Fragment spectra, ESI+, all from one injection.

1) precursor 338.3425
#1 {83.0855, 11} [C6H11+]
#2 {85.1020, 2} [C6H13+]
#3 {97.0998, 2}
#4 {100.0771, 4}
#5 {111.1200, 4}
#6 {114.0907, 7} [C6H12NO+]
#7 {121.1019, 3} [C9H13+]
#8 {123.1181, 3}
#9 {126.0976, 2}
#10 {139.1125, 6} [C9H15O+]
#11 {142.1219, 5} [C8H16NO+]
#12 {149.1352, 3}
#13 {198.1854, 3} [C12H24NO+]
#14 {226.2131, 2}
#15 {254.2660, 2}
#16 {303.3065, 5}
#17 {321.3156, 19} [C22H41O+ loss of NH3]
#18 {338.3430, 100} [C22H44NO+ (precursor)]
ID: Likely the lipid FA 22:1 amide (C22H43NO, [M+H]+). (p = 0.75). Elutes at 492 s.

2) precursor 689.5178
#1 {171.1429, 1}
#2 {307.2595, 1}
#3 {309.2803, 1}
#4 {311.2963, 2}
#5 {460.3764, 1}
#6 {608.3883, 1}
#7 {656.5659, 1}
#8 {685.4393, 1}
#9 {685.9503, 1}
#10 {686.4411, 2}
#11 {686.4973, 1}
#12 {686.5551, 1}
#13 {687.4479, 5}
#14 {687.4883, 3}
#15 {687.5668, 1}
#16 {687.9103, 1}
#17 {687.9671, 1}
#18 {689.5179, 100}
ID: Ion formula probably C36H74NaO10+. Another ion of the same compound would help confirm this. Elutes at 494 s.

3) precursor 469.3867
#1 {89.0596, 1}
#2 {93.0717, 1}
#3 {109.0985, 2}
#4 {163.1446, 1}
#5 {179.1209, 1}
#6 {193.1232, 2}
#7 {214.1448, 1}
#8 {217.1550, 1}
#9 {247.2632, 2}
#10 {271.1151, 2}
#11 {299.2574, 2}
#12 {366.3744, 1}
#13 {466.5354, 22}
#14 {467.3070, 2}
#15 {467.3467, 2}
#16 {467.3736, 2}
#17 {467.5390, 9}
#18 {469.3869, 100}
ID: Ion formula probably C26H54NaO5+. Another ion of the same compound would help confirm this. Elutes at 500 s.

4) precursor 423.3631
#1 {95.0847, 9} [C7H11+]
#2 {107.0852, 8} [C8H11+]
#3 {109.1020, 7} [C8H13+]
#4 {121.1012, 16} [C9H13+]
#5 {133.1008, 9}
#6 {147.1188, 9}
#7 {177.1625, 7}
#8 {189.1631, 7} [C14H21+]
#9 {201.1641, 8} [C15H21+]
#10 {205.1588, 7} [C14H21O+]
#11 {205.1924, 12}
#12 {217.1983, 18}
#13 {219.1738, 18} [C15H23O+]
#14 {259.2063, 7} [C18H27O+]
#15 {327.2685, 58} [C23H35O+ loss of C7H12]
#16 {328.2721, 11}
#17 {339.2697, 20} [C24H35O+ loss of C6H12]
#18 {423.3615, 100} [C30H47O+ (precursor)]
ID: Likely formula C30H46O ([M+H]+, ion C30H47O+). (p = 0.83). Elutes at 491 s.

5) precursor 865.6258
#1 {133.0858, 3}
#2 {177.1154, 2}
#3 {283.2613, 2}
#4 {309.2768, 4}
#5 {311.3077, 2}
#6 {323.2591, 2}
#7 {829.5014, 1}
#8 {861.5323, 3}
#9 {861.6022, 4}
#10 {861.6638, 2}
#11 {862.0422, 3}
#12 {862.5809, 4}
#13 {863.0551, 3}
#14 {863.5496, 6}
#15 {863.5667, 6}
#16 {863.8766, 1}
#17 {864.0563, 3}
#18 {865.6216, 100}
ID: Ion formula probably C44H90NaO14+. Another ion of the same compound would help confirm this. Elutes at 491 s.

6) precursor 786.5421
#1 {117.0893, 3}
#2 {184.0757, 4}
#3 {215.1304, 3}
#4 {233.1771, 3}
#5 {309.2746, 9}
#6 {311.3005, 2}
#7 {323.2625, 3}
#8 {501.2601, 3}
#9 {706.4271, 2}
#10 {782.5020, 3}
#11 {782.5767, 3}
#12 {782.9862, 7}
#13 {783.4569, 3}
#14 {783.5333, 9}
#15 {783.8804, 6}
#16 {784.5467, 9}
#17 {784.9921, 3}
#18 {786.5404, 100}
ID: Ion formula probably C46H77NO7P+. A better scan would help confirm this. Elutes at 497 s.

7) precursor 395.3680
#1 {81.0691, 6} [C6H9+]
#2 {85.1006, 4} [C6H13+]
#3 {95.0852, 3} [C7H11+]
#4 {105.0697, 2} [C8H9+]
#5 {111.1163, 3} [C8H15+]
#6 {117.0697, 3} [C9H9+]
#7 {119.0868, 2}
#8 {131.0843, 4}
#9 {133.1013, 8}
#10 {145.1009, 13} [C11H13+]
#11 {147.1166, 6} [C11H15+]
#12 {159.1176, 12} [C12H15+]
#13 {173.1329, 4} [C13H17+]
#14 {199.1489, 3} [C15H19+]
#15 {201.1638, 3} [C15H21+]
#16 {213.1632, 4} [C16H21+]
#17 {255.2099, 3}
#18 {395.3681, 100} [C29H47+ (precursor)]
ID: Ion formula probably C29H47+. Likely class: Steroids and steroid derivatives. (p = 0.88). Elutes at 492 s.
Possible structures (probability): 0.19 Ikshusterol, CCC(CCC(C)C1CCC2C3C(O)C=C4CC(O)CCC4(C)C3CCC12C)C(C)C as [M+H-2H2O]+ | 0.04 Stigmast-4-ene-3,6-diol, CCC(CCC(C)C1CCC2C3CC(O)C4=CC(O)CCC4(C)C3CCC12C)C(C)C as [M+H-2H2O]+ | 0.04 CCC(CCC(C)C1CCC2C3C=CC4=CC=CCC4(C)C3CCC12C)C(C)C as [M+H]+ | 0.73 none of these

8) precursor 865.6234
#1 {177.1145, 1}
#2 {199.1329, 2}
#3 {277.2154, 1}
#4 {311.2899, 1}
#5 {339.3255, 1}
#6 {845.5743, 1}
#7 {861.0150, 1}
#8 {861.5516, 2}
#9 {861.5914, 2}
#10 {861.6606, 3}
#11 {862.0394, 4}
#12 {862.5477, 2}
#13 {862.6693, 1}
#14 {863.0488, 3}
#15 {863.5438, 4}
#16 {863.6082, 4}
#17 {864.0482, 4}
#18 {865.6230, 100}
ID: Ion formula probably C44H90NaO14+. Another ion of the same compound would help confirm this. Elutes at 490 s.

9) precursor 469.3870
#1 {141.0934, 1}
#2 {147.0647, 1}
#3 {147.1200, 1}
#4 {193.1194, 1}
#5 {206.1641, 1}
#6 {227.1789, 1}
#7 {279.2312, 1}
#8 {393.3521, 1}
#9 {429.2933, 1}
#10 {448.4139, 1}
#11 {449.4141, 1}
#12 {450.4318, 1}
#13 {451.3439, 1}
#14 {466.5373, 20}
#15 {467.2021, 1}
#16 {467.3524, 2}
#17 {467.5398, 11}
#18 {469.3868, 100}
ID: Ion formula probably C26H54NaO5+. Another ion of the same compound would help confirm this. Elutes at 503 s.

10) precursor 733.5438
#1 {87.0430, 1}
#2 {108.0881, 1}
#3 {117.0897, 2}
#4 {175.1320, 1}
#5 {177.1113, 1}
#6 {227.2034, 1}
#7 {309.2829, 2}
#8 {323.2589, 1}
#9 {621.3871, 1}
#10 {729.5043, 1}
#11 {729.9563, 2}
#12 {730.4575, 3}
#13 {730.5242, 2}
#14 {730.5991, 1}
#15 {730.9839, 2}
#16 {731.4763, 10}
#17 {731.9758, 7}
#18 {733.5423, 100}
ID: Ion formula probably C38H78NaO11+. Another ion of the same compound would help confirm this. Elutes at 494 s.

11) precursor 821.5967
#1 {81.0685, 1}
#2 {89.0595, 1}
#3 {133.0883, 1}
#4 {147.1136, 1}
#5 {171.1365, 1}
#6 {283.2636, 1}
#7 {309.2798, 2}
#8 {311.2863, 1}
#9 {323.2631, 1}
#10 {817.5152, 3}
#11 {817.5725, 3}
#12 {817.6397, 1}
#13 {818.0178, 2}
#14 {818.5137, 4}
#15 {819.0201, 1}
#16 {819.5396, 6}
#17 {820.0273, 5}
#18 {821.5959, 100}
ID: Ion formula probably C42H86NaO13+. Another ion of the same compound would help confirm this. Elutes at 491 s.

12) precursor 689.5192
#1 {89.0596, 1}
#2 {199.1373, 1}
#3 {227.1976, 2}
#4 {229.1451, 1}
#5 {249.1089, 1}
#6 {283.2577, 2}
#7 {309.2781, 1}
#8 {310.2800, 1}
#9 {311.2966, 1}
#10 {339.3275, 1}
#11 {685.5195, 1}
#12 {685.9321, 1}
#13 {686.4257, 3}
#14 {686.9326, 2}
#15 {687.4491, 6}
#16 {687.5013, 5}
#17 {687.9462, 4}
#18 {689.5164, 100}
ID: Composition C36H74NaO10+; not identified further. Another ion of the same compound would help confirm this. Elutes at 496 s.

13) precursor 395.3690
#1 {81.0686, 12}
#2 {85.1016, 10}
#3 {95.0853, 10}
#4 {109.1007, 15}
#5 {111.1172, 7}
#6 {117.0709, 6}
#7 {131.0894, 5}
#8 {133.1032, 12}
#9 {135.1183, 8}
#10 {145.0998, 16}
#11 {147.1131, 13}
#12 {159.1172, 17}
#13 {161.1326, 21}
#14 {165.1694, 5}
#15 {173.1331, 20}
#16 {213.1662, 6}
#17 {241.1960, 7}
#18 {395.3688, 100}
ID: Ion formula probably C29H47+. A better scan would help confirm this. Elutes at 491 s.

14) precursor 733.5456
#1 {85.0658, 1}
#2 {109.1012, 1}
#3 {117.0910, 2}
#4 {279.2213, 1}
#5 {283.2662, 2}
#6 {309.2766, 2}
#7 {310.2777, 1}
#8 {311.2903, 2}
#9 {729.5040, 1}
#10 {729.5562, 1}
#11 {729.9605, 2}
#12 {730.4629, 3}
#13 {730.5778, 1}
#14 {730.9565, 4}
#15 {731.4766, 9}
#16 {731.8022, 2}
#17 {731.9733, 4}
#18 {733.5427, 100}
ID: Ion formula probably C38H78NaO11+. Another ion of the same compound would help confirm this. Elutes at 495 s.

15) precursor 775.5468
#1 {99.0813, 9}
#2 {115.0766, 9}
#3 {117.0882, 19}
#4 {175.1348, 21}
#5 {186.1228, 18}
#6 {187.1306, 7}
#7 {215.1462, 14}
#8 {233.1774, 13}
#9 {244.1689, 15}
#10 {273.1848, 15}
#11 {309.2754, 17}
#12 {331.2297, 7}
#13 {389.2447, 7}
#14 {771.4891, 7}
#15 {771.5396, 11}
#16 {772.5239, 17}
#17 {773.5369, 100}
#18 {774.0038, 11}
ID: By mass alone: 99.0813 C6H11O+. Elutes at 499 s.

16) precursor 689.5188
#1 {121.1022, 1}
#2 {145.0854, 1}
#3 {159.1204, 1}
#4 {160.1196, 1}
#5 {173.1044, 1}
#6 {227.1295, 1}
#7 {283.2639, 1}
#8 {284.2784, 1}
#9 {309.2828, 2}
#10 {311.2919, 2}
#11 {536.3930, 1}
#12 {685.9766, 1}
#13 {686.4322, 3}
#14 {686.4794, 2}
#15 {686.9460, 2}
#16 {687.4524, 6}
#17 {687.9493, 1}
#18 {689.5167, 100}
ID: Ion formula probably C36H74NaO10+. Another ion of the same compound would help confirm this. Elutes at 494 s.

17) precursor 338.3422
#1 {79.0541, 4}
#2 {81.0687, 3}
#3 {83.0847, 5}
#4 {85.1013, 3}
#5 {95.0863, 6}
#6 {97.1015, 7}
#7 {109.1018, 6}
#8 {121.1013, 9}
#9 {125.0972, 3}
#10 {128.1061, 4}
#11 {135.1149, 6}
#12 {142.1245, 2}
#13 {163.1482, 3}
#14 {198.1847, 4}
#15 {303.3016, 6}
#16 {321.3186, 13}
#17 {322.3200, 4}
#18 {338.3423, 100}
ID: Composition C22H44NO+; not identified further. Elutes at 493 s.

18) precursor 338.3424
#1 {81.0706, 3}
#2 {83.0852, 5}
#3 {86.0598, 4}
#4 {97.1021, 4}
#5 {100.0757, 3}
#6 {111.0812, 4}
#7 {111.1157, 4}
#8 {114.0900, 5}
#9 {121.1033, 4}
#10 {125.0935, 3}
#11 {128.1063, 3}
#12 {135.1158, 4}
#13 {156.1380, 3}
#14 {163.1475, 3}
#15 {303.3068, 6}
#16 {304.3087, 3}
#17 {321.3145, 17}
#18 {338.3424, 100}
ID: Likely formula C22H43NO ([M+H]+, ion C22H44NO+). Elutes at 493 s.

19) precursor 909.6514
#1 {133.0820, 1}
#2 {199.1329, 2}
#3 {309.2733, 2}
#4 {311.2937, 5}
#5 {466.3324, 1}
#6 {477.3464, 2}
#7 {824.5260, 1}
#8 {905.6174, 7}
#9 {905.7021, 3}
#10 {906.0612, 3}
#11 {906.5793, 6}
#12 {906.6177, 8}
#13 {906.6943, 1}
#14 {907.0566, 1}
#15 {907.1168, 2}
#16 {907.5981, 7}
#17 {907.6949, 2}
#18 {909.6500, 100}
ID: Ion formula probably C46H94NaO15+. Another ion of the same compound would help confirm this. Elutes at 490 s.

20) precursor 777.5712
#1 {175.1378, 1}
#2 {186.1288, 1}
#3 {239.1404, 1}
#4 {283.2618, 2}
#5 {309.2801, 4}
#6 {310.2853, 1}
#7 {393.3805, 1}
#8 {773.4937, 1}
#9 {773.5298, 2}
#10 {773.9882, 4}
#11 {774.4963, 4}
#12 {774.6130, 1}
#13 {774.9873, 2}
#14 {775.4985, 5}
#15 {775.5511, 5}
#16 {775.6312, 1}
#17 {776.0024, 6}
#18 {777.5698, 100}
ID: Composition C40H82NaO12+; not identified further. Another ion of the same compound would help confirm this. Elutes at 492 s.

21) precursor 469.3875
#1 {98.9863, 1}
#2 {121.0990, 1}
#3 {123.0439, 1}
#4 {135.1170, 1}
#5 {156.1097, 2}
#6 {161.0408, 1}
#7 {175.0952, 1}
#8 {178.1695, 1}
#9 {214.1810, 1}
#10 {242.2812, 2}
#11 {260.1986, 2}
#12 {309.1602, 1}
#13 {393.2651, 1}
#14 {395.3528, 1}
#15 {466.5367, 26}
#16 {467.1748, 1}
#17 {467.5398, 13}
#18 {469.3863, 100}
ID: Ion formula probably C26H54NaO5+. Another ion of the same compound would help confirm this. Elutes at 502 s.

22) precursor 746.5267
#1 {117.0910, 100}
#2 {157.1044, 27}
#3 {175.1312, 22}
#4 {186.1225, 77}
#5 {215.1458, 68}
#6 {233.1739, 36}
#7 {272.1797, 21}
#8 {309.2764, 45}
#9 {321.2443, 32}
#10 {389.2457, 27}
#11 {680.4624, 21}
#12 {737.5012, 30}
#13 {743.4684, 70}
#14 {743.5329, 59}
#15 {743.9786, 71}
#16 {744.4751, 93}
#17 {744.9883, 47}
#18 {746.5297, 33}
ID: By mass alone: 117.0910 C6H13O2+. Elutes at 489 s.

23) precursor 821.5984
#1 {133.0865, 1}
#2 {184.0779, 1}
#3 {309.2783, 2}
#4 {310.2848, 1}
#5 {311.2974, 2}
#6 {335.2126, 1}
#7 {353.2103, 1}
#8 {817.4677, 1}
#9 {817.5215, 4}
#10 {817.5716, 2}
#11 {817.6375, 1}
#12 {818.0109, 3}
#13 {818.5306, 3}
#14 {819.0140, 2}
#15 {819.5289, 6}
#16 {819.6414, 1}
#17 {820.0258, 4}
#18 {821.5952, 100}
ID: Ion formula probably C42H86NaO13+. Another ion of the same compound would help confirm this. Elutes at 490 s.

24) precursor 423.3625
#1 {95.0852, 7} [C7H11+]
#2 {107.0852, 7} [C8H11+]
#3 {109.1011, 10} [C8H13+]
#4 {119.0855, 6} [C9H11+]
#5 {121.1006, 14} [C9H13+]
#6 {137.1324, 8} [C10H17+]
#7 {147.1190, 7}
#8 {191.1806, 6} [C14H23+]
#9 {193.1600, 7}
#10 {201.1626, 6}
#11 {203.1794, 8} [C15H23+]
#12 {205.1964, 20}
#13 {217.1960, 16} [C16H25+]
#14 {219.1745, 24} [C15H23O+]
#15 {327.2690, 62} [C23H35O+ loss of C7H12]
#16 {328.2701, 6}
#17 {339.2666, 17}
#18 {423.3640, 100} [C30H47O+ (precursor)]
ID: Likely formula C30H46O ([M+H]+, ion C30H47O+). (p = 0.84). Elutes at 490 s.

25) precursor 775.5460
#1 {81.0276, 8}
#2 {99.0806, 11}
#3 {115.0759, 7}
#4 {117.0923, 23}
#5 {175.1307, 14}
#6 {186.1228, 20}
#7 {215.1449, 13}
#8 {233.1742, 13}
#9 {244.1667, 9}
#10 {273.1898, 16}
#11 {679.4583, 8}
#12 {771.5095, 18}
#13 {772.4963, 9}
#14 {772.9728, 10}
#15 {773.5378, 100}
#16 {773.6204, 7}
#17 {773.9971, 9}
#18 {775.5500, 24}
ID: By mass alone: 115.0759 C6H11O2+, 99.0806 C6H11O+. Elutes at 500 s.
